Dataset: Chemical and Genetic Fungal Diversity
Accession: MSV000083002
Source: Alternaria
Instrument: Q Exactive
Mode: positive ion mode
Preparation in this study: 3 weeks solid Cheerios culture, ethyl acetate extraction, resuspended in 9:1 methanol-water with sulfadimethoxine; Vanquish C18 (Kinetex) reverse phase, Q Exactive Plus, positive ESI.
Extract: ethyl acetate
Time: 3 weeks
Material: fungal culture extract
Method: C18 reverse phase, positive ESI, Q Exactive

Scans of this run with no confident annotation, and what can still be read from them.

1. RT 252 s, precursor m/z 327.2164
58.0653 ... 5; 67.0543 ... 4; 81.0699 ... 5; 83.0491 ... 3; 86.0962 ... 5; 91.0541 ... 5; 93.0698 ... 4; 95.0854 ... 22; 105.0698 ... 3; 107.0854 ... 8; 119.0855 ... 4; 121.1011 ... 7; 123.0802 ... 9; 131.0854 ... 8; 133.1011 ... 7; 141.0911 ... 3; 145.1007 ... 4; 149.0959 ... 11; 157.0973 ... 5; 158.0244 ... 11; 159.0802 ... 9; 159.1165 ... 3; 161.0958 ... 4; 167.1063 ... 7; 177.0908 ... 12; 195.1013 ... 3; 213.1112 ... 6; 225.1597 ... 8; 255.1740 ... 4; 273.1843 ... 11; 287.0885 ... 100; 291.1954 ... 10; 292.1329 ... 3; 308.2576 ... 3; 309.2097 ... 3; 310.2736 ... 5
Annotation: Best ion formula, uncertain: C18H31O5+. Much of the strong signal is not assigned to this ion.

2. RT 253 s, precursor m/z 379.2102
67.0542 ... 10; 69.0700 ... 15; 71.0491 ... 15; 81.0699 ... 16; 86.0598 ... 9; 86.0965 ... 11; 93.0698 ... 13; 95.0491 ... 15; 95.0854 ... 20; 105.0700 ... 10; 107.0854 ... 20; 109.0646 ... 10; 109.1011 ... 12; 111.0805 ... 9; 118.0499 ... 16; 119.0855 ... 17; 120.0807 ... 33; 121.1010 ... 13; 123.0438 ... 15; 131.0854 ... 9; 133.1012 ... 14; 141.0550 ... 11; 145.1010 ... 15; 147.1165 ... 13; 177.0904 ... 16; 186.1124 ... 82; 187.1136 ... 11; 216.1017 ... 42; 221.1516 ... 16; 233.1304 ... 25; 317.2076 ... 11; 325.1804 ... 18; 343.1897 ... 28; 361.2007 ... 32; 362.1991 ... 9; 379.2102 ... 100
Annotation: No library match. Candidate ion formulas, none certain: C16H32ClN4O4+, score 0.16. Losses from the precursor: H2O to 361.2007, 2 H2O to 343.1897. Small ions: 147.1165 C11H15+, 145.1010 C11H13+, 141.0550 C7H9O3+, 133.1012 C10H13+, 131.0854 C10H11+, 123.0438 C7H7O2+, 120.0807 C8H10N+, 119.0855 C9H11+, 118.0499 C4H8NO3+, 111.0805 C7H11O+, 109.1011 C8H13+, 109.0646 C7H9O+, 107.0854 C8H11+, 105.0700 C8H9+, 95.0854 C7H11+, 95.0491 C6H7O+, 93.0698 C7H9+, 86.0965 C5H12N+, 86.0598 C4H8NO+, 81.0699 C6H9+, 71.0491 C4H7O+, 69.0700 C5H9+, 67.0542 C5H7+.

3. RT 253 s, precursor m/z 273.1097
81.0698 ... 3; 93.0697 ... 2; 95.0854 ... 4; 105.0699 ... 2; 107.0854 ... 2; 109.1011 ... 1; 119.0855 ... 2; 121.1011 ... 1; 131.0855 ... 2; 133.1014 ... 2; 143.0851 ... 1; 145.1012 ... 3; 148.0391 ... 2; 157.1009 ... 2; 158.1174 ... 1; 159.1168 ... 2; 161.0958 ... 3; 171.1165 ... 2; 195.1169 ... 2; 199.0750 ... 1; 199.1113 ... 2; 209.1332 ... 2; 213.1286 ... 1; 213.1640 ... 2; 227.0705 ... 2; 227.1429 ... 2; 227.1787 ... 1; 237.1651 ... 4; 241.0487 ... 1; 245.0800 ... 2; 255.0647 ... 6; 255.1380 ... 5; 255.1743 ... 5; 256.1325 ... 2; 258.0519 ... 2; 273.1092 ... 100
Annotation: Composition C14H18NaO4+; not identified further. Another ion of the same compound would help confirm this.

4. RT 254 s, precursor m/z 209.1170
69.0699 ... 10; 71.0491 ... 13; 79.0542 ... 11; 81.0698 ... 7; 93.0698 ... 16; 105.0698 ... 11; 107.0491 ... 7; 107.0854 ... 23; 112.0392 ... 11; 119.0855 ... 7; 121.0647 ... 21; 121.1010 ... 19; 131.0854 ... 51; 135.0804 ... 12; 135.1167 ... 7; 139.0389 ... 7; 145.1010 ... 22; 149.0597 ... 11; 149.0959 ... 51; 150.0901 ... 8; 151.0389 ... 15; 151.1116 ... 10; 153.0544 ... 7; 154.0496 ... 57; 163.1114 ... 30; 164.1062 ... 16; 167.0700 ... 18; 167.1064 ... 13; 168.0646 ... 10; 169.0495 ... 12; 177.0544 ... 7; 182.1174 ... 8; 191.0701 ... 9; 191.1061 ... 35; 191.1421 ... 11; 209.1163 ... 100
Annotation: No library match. Formula: undetermined. Losses from the precursor: H2O to 191.1061, CH2O2 to 163.1114, C2H4O2 to 149.0959, CH2O2 + H2O to 145.1010. Small ions: 163.1114 C11H15O+, 153.0544 C8H9O3+, 151.1116 C10H15O+, 149.0959 C10H13O+, 145.1010 C11H13+, 139.0389 C7H7O3+, 135.1167 C10H15+, 135.0804 C9H11O+, 131.0854 C10H11+, 121.0647 C8H9O+, 119.0855 C9H11+, 107.0854 C8H11+, 107.0491 C7H7O+, 105.0698 C8H9+, 93.0698 C7H9+, 81.0698 C6H9+, 79.0542 C6H7+, 71.0491 C4H7O+, 69.0699 C5H9+.

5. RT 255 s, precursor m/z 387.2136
67.0542 ... 1; 69.0699 ... 1; 81.0699 ... 2 C6H9+; 86.0963 ... 2; 93.0698 ... 3 C7H9+; 95.0491 ... 1; 95.0854 ... 3 C7H11+; 105.0698 ... 1; 107.0853 ... 2 C8H11+; 109.1013 ... 2; 111.0804 ... 1; 119.0855 ... 2; 121.1009 ... 2; 133.1011 ... 1; 135.1167 ... 1; 139.0731 ... 2 C6H12NaO2+; 145.1009 ... 1; 147.1166 ... 1; 149.0957 ... 1; 163.0363 ... 5 C7H8NaO3+; 229.1561 ... 10 C14H22NaO+; 241.1216 ... 2; 247.1666 ... 50 C14H24NaO2+; 248.1701 ... 5; 259.1321 ... 2 C16H19O3+; 368.2779 ... 1; 369.2061 ... 2; 387.2138 ... 100 precursor
Annotation: Likely formula C21H32O5 ([M+Na]+, ion C21H32NaO5+). This scan alone may not settle the call. Estimated probability 0.91.

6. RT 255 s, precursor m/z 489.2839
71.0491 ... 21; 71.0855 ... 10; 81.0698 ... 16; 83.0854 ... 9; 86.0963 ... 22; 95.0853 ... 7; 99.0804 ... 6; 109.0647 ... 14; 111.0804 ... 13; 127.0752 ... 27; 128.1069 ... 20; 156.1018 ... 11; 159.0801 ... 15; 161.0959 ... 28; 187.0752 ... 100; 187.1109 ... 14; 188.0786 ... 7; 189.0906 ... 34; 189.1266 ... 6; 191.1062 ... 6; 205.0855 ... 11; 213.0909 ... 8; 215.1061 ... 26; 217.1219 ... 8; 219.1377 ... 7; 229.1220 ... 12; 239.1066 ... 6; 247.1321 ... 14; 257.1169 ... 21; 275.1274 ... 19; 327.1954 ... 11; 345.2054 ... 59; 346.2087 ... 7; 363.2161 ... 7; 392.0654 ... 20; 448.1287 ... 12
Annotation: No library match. Formula: undetermined. Small ions: 156.1018 C8H14NO2+, 128.1069 C7H14NO+, 127.0752 C7H11O2+, 111.0804 C7H11O+, 109.0647 C7H9O+, 99.0804 C6H11O+, 95.0853 C7H11+, 86.0963 C5H12N+, 83.0854 C6H11+, 81.0698 C6H9+, 71.0855 C5H11+, 71.0491 C4H7O+.

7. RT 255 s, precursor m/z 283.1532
71.0855 ... 9 C5H11+; 81.0698 ... 10 C6H9+; 83.0490 ... 19 C5H7O+; 93.0698 ... 12 C7H9+; 95.0854 ... 9 C7H11+; 107.0854 ... 9 C8H11+; 111.0804 ... 16 C7H11O+; 131.0855 ... 9 C10H11+; 139.0389 ... 100 C7H7O3+; 139.0751 ... 32 C8H11O2+; 141.0545 ... 16 C7H9O3+; 149.0960 ... 9 C10H13O+; 161.0959 ... 12 C11H13O+; 165.0908 ... 16 C10H13O2+; 167.0701 ... 30 C9H11O3+; 173.0595 ... 17; 177.0903 ... 12 C11H13O2+; 179.1066 ... 12 C11H15O2+; 181.0858 ... 9 C10H13O3+; 188.0830 ... 13 C12H12O2+•; 189.0908 ... 21 C12H13O2+ (loss of C3H10O3); 205.0857 ... 16 C12H13O3+ (loss of C3H10O2); 206.0935 ... 10; 207.1013 ... 54 C12H15O3+ (loss of C3H8O2); 209.1169 ... 31 C12H17O3+ (loss of C3H6O2); 221.1169 ... 33 C13H17O3+ (loss of C2H6O2); 223.0962 ... 44 C12H15O4+ (loss of C3H8O); 233.1168 ... 14 C14H17O3+ (loss of CH6O2); 237.1107 ... 20; 238.1194 ... 26 C13H18O4+•; 239.1272 ... 30 C13H19O4+ (loss of C2H4O); 247.1677 ... 21; 251.1276 ... 46 C14H19O4+ (loss of CH4O); 255.1701 ... 26; 265.1076 ... 10; 283.1558 ... 49 precursor
Annotation: Best ion formula, uncertain: C15H23O5+. Estimated probability 0.59.

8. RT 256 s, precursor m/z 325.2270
56.9650 ... 3; 59.0606 ... 3; 62.0602 ... 6 C2H8NO+; 74.0964 ... 8 C4H12N+; 81.0698 ... 4; 83.0491 ... 9 C5H7O+; 84.0807 ... 12 C5H10N+; 86.0600 ... 2; 86.0963 ... 100 C5H12N+; 87.0997 ... 3; 91.0541 ... 59 C7H7+ benzyl/tropylium; 92.0574 ... 2; 93.0698 ... 3; 95.0854 ... 5 C7H11+; 107.0854 ... 2; 117.0697 ... 4; 119.0855 ... 3; 131.0853 ... 2; 139.0388 ... 16; 145.0647 ... 5 C10H9O+; 173.0596 ... 46; 191.1070 ... 3; 203.1064 ... 16; 233.1647 ... 40 C14H21N2O+ (loss of C7H8); 234.1680 ... 3; 247.0960 ... 6; 265.1067 ... 14; 271.1696 ... 3; 277.0742 ... 5; 288.1595 ... 3; 289.1818 ... 5; 295.0849 ... 3; 306.1710 ... 3; 308.2581 ... 4; 321.0641 ... 11; 325.2278 ... 50 precursor
Annotation: [M]+ of C21H29N2O, probably Denatonium, CC[N+](CC)(CC(=O)Nc1c(C)cccc1C)Cc1ccccc1. Likely class: Carboxylic acids and derivatives. Estimated probability 0.84.
Ranked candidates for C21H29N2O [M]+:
0.84 Denatonium, CC[N+](CC)(CC(=O)Nc1c(C)cccc1C)Cc1ccccc1
0.16 something else

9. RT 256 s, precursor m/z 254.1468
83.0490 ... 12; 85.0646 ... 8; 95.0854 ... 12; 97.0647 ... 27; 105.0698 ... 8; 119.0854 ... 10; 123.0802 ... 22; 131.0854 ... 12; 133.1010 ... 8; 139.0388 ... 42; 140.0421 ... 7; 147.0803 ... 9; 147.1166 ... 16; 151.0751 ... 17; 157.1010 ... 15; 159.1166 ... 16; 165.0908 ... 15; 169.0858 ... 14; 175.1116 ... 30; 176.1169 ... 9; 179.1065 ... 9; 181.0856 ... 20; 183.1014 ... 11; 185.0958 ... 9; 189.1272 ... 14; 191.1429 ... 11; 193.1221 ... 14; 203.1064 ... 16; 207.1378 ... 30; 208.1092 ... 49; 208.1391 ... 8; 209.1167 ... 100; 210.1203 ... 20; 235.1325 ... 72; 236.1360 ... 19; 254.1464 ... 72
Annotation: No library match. Formula: undetermined. Small ions: 97.0647 C6H9O+, 95.0854 C7H11+, 85.0646 C5H9O+, 83.0490 C5H7O+.

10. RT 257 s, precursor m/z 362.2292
71.0492 ... 1 C4H7O+; 81.0699 ... 2 C6H9+; 93.0697 ... 1 C7H9+; 95.0491 ... 1 C6H7O+; 95.0854 ... 2 C7H11+; 97.0647 ... 1 C6H9O+; 101.0344 ... 2; 107.0855 ... 1 C8H11+; 109.0647 ... 1 C7H9O+; 109.1012 ... 2 C8H13+; 119.0855 ... 2 C9H11+; 120.0806 ... 3 C8H10N+; 121.1011 ... 1; 123.0438 ... 2 C7H7O2+; 133.1006 ... 1 C10H13+; 145.1010 ... 2 C11H13+; 159.0803 ... 1 C11H11O+; 161.0959 ... 2 C11H13O+; 166.0858 ... 2 C9H12NO2+; 169.0974 ... 2; 187.0752 ... 3 C12H11O2+; 187.1482 ... 1 C14H19+; 189.0904 ... 2 C12H13O2+; 191.0816 ... 2; 203.1427 ... 1 C14H19O+; 259.1453 ... 3; 276.1567 ... 19 C14H23NNaO3+ (loss of C5H10O); 277.1637 ... 1; 278.1724 ... 3 C14H25NNaO3+ (loss of C5H8O); 327.1945 ... 3; 339.0516 ... 2; 343.1904 ... 2; 344.0580 ... 2; 344.2234 ... 2; 345.2065 ... 2; 362.2300 ... 100 precursor
Annotation: Likely formula C19H33NO4 ([M+Na]+, ion C19H33NNaO4+). This scan alone may not settle the call. Estimated probability 0.82.

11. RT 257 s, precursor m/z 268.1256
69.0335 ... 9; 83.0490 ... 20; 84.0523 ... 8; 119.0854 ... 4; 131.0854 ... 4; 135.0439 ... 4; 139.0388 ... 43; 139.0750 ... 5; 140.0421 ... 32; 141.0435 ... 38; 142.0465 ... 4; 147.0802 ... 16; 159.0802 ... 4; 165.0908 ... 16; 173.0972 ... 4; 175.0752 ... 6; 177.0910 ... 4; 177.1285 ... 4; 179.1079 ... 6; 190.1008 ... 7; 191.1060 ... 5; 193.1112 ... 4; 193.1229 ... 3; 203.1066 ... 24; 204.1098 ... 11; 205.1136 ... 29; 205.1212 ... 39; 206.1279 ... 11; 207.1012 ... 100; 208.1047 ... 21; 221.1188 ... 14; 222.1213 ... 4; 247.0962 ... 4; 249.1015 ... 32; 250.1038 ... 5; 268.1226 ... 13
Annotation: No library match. Formula: undetermined. Small ions: 83.0490 C5H7O+, 69.0335 C4H5O+.

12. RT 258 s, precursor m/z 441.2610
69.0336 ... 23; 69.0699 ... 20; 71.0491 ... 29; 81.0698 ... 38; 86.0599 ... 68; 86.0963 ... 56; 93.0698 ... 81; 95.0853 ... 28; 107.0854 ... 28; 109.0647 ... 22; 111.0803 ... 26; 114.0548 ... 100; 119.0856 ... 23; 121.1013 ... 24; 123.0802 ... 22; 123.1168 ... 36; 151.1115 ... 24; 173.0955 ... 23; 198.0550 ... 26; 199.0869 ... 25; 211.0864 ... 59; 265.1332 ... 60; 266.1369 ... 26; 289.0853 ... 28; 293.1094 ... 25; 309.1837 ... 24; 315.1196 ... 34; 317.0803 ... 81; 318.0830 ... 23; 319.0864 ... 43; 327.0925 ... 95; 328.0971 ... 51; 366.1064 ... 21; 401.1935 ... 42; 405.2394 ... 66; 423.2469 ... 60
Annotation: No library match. Formula: undetermined. Losses from the precursor: 2 H2O to 405.2394. Small ions: 151.1115 C10H15O+, 123.1168 C9H15+, 123.0802 C8H11O+, 119.0856 C9H11+, 114.0548 C5H8NO2+, 111.0803 C7H11O+, 109.0647 C7H9O+, 107.0854 C8H11+, 95.0853 C7H11+, 93.0698 C7H9+, 86.0963 C5H12N+, 86.0599 C4H8NO+, 81.0698 C6H9+, 71.0491 C4H7O+, 69.0699 C5H9+, 69.0336 C4H5O+.

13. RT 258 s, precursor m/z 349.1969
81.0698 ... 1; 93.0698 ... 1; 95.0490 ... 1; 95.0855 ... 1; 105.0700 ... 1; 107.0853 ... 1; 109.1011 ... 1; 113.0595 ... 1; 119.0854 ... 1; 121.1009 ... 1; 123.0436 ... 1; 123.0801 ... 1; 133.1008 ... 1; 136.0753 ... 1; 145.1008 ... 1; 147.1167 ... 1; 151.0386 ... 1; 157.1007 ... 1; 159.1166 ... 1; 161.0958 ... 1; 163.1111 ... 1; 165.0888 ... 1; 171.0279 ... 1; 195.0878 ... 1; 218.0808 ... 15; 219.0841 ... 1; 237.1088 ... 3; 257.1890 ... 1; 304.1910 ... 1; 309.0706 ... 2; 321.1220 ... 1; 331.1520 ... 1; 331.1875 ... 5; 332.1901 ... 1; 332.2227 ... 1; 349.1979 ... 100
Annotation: Best ion formula, uncertain: C18H30NaO5+. This scan alone may not settle the call.

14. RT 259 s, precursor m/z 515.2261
83.0491 ... 4 C5H7O+; 111.0802 ... 2; 139.0389 ... 16 C7H7O3+; 139.0752 ... 10 C8H11O2+; 142.0860 ... 2; 167.0700 ... 7 C9H11O3+; 168.0779 ... 6; 177.0542 ... 3; 203.0527 ... 3; 203.1064 ... 6 C13H15O2+; 209.1166 ... 3; 233.1170 ... 3; 247.0954 ... 3; 251.1275 ... 100 C14H19O4+; 252.1307 ... 8; 265.1068 ... 12 C14H17O5+; 321.0649 ... 2; 335.2201 ... 3; 337.2348 ... 3; 387.2138 ... 6; 425.2500 ... 9; 455.2589 ... 5; 497.2748 ... 10
Annotation: Best ion formula, uncertain: C28H35O9+. Estimated probability 0.51.

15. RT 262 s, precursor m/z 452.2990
69.0698 ... 7 C5H9+; 70.0652 ... 22; 81.0698 ... 17 C6H9+; 83.0854 ... 8 C6H11+; 85.0647 ... 18 C5H9O+; 91.0540 ... 8 C7H7+; 93.0698 ... 50 C7H9+; 95.0854 ... 30 C7H11+; 100.1120 ... 100; 105.0696 ... 8 C8H9+; 107.0854 ... 17 C8H11+; 109.0646 ... 8 C7H9O+; 109.1010 ... 10 C8H13+; 111.0804 ... 20 C7H11O+; 113.0960 ... 27 C7H13O+; 119.0855 ... 8 C9H11+; 121.0649 ... 7 C8H9O+; 121.1012 ... 16; 125.0961 ... 9 C8H13O+; 133.1009 ... 10 C10H13+; 135.1168 ... 8 C10H15+; 145.1008 ... 8 C11H13+; 147.1163 ... 7 C11H15+; 149.0959 ... 8 C10H13O+; 159.1166 ... 10 C12H15+; 184.1331 ... 40 C10H18NO2+; 212.1282 ... 51 C11H18NO3+; 213.1281 ... 10 C15H17O+; 227.1423 ... 8 C16H19O+; 271.1683 ... 7; 289.1806 ... 16; 353.2482 ... 9 C24H33O2+ (loss of CH9NO4); 363.2311 ... 10 C25H31O2+ (loss of H11NO4); 381.2416 ... 36 C25H33O3+ (loss of H9NO3); 399.2526 ... 42 C25H35O4+ (loss of 2 H2O + NH3); 417.2641 ... 26 C25H37O5+ (loss of H2O + NH3)
Annotation: Composition C25H42NO6+; not identified further. This scan alone may not settle the call. Estimated probability 0.91.

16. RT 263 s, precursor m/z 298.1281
111.0439 ... 7 C6H7O2+; 139.0388 ... 3; 145.0645 ... 3; 147.0802 ... 5 C10H11O+; 153.0908 ... 2; 173.0595 ... 2; 177.0907 ... 2; 179.1064 ... 3; 181.0857 ... 32 C10H13O3+; 191.0701 ... 4 C11H11O3+; 192.0778 ... 3; 205.0858 ... 7 C12H13O3+ (loss of C2H7NO3); 209.1170 ... 12 C12H17O3+ (loss of C2H3NO3); 223.0962 ... 100 C12H15O4+ (loss of C2H5NO2); 224.1018 ... 12; 235.1320 ... 3; 251.1271 ... 3; 253.1430 ... 6; 298.1281 ... 23 precursor
Annotation: Best ion formula, uncertain: C14H20NO6+. Estimated probability 0.81.
